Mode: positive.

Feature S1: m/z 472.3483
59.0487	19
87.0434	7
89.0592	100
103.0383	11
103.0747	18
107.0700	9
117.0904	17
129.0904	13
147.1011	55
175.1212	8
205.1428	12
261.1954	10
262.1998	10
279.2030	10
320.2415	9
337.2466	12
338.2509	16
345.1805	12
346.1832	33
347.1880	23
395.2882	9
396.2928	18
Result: Small ions: 147.1011 C7H15O3+, 129.0904 C7H13O2+, 117.0904 C6H13O2+, 107.0700 C4H11O3+, 103.0747 C5H11O2+, 103.0383 C4H7O3+, 89.0592 C4H9O2+, 87.0434 C4H7O2+, 59.0487 C3H7O+. tR 6.0 min.

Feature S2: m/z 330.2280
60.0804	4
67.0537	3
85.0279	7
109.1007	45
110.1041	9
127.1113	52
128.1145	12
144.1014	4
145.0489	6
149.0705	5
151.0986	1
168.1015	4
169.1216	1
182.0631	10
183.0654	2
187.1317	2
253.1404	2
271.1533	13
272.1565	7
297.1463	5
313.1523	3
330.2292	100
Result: Mass differences fit C3H9N to 271.1533. Small ions: 144.1014 C7H14NO2+, 127.1113 C8H15O+, 109.1007 C8H13+, 85.0279 C4H5O2+, 67.0537 C5H7+, 60.0804 C3H10N+. Ranked ion formulas (unconfirmed): C17H32NO5+ (61% of fragment height). tR 6.2 min.

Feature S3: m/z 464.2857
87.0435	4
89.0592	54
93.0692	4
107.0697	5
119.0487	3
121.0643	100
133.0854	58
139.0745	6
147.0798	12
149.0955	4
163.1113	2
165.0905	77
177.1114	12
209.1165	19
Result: [M+NH4]+ of C22H38O9; best candidate, uncertain: OCCOCCOCCOCCOCCOCCOCCOCCOc1ccccc1. Likely class: Phenol ethers. Confidence 0.68. tR 6.1 min.
Candidates for C22H38O9 [M+NH4]+, with the chance of each: OCCOCCOCCOCCOCCOCCOCCOCCOc1ccccc1, p=68%; other, p=32%
Peak assignments: 209.1165 C12H17O3+; 177.1114 C8H17O4+; 165.0905 C10H13O2+; 147.0798 C10H11O+; 139.0745 C8H11O2+; 133.0854 C6H13O3+; 121.0643 C8H9O+; 107.0697 C4H11O3+; 93.0692 C7H9+; 89.0592 C4H9O2+; 87.0435 C4H7O2+

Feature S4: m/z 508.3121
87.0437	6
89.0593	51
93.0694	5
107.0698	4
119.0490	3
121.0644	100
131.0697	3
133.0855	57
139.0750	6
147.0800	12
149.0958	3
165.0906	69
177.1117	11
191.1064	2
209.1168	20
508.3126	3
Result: [M+NH4]+ of C24H42O10, probably OCCOCCOCCOCCOCCOCCOCCOCCOCCOc1ccccc1. Likely class: Phenol ethers. Confidence 0.76. tR 6.2 min.
Candidates for C24H42O10 [M+NH4]+, with the chance of each: OCCOCCOCCOCCOCCOCCOCCOCCOCCOc1ccccc1, p=76%; other, p=24%
Peak assignments: 508.3126 C24H46NO10+ precursor; 209.1168 C12H17O3+ (*CCOCCOCCOc1ccccc1); 177.1117 C8H17O4+ (*CCOCCOCCOCCO); 165.0906 C10H13O2+ (*CCOCCOc1ccccc1); 147.0800 C10H11O+; 139.0750 C8H11O2+ (*OCCOc1ccccc1); 133.0855 C6H13O3+ (*CCOCCOCCO); 121.0644 C8H9O+ (*CCOc1ccccc1); 93.0694 C7H9+; 89.0593 C4H9O2+ (*CCOCCO); 87.0437 C4H7O2+

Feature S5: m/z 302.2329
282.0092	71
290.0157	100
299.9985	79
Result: Ion formula C16H32NO4+; adduct and structure open. A better scan would help confirm this. tR 6.1 min.

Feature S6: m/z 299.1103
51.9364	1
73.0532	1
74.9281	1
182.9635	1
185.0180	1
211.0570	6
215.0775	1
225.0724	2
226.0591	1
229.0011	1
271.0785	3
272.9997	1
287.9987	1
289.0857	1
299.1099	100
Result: [M+Na]+ of C12H20O7; best candidate, uncertain: Triethyl citrate, CCOC(=O)CC(O)(CC(=O)OCC)C(=O)OCC. A better scan would help confirm this. Confidence 0.54. tR 6.0 min.
Candidates for C12H20O7 [M+Na]+, with the chance of each: Triethyl citrate, CCOC(=O)CC(O)(CC(=O)OCC)C(=O)OCC, p=54%; other, p=46%
Peak assignments: 299.1099 C12H20NaO7+ precursor; 271.0785 C10H16NaO7+ (loss of C2H4); 225.0724 C9H14NaO5+ (loss of C3H6O2); 211.0570 C8H12NaO5+ (loss of C4H8O2)

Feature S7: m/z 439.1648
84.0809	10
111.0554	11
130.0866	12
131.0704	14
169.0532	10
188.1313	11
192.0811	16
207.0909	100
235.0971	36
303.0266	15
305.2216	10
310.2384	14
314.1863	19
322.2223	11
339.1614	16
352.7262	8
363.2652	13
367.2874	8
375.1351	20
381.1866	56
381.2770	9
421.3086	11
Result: [M+H]+ of C22H23ClN6O2; a weak lead is CCCC(O)c1nc(Cl)c(CO)n1Cc1ccc(-c2ccccc2-c2nn[nH]n2)cc1 or something close to it. tR 6.1 min.

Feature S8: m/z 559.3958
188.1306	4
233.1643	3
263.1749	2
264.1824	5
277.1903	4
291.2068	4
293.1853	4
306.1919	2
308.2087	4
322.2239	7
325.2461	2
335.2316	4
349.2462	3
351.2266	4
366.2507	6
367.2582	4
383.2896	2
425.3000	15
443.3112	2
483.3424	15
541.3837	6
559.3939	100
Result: Mass differences fit H2O to 541.3837. tR 6.2 min.

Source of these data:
Source given for the study: environmental samples
Mass spectrometer: LTQ Orbitrap Elite
Extract: PPL solid-phase extraction
Material: seawater or river water
Latitude and longitude as deposited: 32.55 N, 117.08 W
Setting: river water (Tijuana River)
Site: Tijuana River
Method: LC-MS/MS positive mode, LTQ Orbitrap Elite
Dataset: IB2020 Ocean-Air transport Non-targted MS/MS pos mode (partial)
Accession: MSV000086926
